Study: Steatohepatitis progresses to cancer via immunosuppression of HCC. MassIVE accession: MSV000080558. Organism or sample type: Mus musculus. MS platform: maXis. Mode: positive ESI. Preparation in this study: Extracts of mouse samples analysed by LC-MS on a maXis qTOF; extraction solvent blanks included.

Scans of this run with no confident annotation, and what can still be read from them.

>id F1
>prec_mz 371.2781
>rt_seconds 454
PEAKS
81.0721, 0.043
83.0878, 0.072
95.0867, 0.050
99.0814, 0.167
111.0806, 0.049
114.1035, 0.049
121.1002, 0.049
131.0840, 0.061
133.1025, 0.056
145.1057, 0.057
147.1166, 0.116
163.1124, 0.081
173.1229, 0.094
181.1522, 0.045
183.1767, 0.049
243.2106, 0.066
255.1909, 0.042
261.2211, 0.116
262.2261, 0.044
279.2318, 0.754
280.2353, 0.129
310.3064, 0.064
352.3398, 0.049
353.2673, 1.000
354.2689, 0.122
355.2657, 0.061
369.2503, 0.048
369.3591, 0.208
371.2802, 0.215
Ion formula C21H39O5+; adduct and structure open. This scan alone may not settle the call. Confidence 0.95.

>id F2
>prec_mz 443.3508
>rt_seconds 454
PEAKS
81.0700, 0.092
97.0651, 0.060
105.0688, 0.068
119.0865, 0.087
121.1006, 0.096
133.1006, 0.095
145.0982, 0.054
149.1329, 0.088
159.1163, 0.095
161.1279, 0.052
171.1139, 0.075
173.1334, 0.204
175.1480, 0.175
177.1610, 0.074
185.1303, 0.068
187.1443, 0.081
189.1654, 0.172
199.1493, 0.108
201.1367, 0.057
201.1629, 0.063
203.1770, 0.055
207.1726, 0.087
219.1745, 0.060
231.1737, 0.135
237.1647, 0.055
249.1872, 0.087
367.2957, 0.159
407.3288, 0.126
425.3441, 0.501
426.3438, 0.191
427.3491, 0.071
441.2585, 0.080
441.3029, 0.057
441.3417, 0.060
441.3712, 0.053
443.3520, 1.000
Ion formula C29H47O3+; adduct and structure open. This scan alone may not settle the call.

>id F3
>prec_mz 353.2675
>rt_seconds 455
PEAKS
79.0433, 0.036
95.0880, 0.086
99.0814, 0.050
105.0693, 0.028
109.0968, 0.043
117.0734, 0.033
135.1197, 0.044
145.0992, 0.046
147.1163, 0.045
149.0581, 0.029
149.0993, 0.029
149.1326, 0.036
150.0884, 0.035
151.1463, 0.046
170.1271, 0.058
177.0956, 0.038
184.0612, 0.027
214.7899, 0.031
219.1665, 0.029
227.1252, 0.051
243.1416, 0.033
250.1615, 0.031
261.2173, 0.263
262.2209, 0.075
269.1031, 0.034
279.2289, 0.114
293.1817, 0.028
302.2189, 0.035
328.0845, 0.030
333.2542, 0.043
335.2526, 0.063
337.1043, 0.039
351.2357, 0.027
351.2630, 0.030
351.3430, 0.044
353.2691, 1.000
Ion formula C21H37O4+; adduct and structure open.

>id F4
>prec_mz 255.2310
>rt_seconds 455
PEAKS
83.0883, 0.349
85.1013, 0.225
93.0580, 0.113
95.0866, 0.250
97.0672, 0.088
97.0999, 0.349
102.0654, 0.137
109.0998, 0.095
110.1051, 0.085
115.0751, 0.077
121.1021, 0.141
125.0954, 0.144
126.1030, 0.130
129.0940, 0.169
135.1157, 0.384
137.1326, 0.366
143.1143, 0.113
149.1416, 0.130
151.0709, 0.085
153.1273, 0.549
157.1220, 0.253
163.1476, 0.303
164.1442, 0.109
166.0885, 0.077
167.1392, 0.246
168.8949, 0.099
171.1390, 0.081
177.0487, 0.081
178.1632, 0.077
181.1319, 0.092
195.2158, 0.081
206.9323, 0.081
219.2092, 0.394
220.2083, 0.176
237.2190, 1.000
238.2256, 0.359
Peaks explained: 219.2092 C16H27+, 153.1273 C10H17O+, 137.1326 C10H17+, 135.1157 C10H15+. Ion formula C16H31O2+; adduct and structure open.

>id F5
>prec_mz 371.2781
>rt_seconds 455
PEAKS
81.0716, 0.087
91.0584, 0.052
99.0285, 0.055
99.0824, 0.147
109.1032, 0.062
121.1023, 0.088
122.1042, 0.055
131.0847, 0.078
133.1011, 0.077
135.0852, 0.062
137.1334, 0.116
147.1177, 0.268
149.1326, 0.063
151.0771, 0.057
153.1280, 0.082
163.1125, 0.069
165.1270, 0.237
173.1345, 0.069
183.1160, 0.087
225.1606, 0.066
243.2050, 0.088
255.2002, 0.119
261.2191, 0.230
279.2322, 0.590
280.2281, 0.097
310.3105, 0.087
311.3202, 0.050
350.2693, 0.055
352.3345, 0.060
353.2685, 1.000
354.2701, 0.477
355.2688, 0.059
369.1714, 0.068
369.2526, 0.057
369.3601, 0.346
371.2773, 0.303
Fragment formulas: 353.2685 C21H37O4+, 279.2322 C18H31O2+, 261.2191 C18H29O+, 165.1270 C11H17O+. Tentative composition C21H39O5+. Confidence 0.90.

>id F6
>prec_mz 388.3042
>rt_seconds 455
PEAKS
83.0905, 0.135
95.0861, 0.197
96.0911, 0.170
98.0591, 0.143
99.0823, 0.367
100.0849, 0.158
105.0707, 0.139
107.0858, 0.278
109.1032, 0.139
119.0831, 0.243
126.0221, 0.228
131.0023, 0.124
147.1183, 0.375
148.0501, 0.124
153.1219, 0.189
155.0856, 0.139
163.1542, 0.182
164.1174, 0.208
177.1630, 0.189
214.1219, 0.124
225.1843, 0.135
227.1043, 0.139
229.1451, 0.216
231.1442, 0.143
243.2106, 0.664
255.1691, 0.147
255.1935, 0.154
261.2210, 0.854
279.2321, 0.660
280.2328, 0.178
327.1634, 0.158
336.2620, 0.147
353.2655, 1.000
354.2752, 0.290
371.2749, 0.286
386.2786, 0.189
Fragment formulas: 279.2321 C18H31O2+, 261.2210 C18H29O+, 243.2106 C18H27+. Likely formula C21H38O5 ([M+NH4]+, ion C21H42NO5+).

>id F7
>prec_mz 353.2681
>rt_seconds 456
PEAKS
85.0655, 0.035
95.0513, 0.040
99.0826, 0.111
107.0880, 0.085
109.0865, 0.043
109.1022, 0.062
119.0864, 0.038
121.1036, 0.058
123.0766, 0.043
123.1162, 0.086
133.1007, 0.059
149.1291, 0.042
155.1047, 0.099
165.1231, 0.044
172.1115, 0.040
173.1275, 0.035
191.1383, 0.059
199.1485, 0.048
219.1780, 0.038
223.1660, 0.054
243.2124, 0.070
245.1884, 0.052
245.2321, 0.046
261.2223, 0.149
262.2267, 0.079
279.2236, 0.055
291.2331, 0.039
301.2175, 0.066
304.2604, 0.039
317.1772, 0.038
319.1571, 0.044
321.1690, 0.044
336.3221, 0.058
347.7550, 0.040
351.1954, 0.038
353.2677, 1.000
Fragments: 133.1007 C10H13+, 123.1162 C9H15+, 85.0655 C5H9O+. Tentative composition C21H37O4+.

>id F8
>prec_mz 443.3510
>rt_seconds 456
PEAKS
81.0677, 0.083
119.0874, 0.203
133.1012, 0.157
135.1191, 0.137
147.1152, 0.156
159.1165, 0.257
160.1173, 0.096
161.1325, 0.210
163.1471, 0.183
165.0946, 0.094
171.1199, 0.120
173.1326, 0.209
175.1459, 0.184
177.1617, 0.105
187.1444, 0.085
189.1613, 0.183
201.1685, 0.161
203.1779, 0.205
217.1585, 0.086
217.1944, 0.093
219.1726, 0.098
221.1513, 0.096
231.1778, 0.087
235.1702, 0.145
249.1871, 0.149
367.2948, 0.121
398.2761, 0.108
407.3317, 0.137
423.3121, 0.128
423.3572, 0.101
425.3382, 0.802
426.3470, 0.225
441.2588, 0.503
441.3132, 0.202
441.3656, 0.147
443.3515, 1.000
Ion formula C29H47O3+; adduct and structure open.

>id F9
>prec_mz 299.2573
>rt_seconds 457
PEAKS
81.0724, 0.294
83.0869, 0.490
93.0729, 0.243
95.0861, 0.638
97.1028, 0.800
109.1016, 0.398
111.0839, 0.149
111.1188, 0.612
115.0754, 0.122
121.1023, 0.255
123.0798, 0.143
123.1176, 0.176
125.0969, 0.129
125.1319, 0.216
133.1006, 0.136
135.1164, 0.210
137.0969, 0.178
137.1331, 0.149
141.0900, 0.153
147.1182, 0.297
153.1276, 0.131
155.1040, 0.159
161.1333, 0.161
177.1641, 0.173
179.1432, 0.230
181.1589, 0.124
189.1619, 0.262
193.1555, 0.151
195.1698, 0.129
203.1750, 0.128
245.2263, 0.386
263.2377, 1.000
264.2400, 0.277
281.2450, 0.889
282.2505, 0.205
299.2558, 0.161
Ion formula C18H35O3+; adduct and structure open. This scan alone may not settle the call.

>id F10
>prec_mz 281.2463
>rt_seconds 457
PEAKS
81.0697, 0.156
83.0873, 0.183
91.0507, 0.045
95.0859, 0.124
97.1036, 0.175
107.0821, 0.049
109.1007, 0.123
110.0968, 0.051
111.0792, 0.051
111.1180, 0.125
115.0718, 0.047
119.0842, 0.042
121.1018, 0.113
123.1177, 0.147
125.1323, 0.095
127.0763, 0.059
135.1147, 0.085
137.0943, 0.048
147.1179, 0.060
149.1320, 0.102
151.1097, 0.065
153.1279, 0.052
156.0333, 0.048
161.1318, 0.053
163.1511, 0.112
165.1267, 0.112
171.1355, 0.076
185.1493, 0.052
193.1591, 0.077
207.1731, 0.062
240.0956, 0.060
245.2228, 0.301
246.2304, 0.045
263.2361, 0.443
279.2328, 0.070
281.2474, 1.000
Peaks explained: 263.2361 C18H31O+, 165.1267 C11H17O+, 121.1018 C9H13+, 109.1007 C8H13+, 95.0859 C7H11+, 81.0697 C6H9+. Ion formula C18H33O2+; adduct and structure open.

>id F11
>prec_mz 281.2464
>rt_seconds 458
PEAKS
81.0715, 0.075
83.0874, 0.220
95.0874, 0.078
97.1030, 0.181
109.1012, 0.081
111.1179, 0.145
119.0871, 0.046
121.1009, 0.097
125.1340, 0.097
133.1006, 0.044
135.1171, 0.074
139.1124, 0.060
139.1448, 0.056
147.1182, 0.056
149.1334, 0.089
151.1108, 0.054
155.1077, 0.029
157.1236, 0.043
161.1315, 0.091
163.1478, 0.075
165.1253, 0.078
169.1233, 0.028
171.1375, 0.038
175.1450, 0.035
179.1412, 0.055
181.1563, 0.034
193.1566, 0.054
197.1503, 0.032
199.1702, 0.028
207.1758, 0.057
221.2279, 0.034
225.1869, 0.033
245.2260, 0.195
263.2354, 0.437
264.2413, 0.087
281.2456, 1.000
Ion formula C18H33O2+; adduct and structure open. This scan alone may not settle the call.

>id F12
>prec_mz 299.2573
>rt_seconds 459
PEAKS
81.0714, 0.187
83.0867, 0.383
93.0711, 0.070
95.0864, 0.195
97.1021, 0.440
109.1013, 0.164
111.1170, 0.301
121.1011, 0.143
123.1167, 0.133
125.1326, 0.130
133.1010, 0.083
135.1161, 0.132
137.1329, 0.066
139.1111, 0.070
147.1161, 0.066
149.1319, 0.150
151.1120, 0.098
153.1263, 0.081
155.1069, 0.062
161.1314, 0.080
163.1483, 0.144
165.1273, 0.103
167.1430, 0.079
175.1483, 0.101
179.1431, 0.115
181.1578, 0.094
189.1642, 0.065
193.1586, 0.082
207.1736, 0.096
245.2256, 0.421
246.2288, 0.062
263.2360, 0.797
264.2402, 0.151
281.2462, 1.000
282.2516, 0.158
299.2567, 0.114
Fragment formulas: 281.2462 C18H33O2+, 263.2360 C18H31O+, 245.2256 C18H29+, 111.1170 C8H15+. Ion formula C18H35O3+; adduct and structure open. Confidence 1.00.

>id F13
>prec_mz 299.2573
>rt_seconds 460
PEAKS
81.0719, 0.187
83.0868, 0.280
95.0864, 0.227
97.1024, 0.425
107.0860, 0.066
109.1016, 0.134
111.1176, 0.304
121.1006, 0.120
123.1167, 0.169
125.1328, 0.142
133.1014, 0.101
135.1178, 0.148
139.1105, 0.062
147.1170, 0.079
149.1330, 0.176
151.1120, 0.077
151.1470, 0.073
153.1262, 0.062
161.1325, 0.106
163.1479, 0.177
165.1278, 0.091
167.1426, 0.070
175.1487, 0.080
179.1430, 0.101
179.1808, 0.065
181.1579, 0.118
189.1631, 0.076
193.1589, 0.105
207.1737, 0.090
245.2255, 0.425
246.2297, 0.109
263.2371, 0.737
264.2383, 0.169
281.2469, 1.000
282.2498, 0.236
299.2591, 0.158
Peaks explained: 281.2469 C18H33O2+, 263.2371 C18H31O+, 245.2255 C18H29+, 163.1479 C12H19+, 149.1330 C11H17+, 123.1167 C9H15+. Ion formula C18H35O3+; adduct and structure open. Confidence 1.00.

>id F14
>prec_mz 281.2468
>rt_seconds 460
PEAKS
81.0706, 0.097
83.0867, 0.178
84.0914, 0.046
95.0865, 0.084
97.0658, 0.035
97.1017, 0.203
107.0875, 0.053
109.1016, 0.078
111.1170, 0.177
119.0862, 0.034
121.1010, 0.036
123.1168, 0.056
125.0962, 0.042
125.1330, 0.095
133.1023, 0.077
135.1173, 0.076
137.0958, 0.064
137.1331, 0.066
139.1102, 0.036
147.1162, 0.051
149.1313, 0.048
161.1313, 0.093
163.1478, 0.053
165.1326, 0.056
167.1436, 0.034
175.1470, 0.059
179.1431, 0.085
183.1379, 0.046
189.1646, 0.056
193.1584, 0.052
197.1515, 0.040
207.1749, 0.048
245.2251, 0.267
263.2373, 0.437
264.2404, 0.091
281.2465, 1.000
Assigned ions: 263.2373 C18H31O+, 245.2251 C18H29+, 97.1017 C7H13+. Likely formula C18H32O2 ([M+H]+, ion C18H33O2+). Confidence 0.83.

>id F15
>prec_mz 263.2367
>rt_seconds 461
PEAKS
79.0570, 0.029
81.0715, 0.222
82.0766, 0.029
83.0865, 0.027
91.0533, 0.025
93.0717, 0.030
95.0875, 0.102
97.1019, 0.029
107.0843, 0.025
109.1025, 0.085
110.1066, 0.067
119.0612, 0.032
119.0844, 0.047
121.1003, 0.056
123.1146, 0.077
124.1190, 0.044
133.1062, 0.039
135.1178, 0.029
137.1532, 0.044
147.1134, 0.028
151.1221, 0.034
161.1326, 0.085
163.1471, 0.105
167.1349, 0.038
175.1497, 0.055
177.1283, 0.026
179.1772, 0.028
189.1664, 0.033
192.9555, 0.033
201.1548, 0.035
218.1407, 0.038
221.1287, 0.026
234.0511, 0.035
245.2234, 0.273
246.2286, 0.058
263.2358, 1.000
Fragment formulas: 163.1471 C12H19+, 161.1326 C12H17+. Ion formula C18H31O+; adduct and structure open.
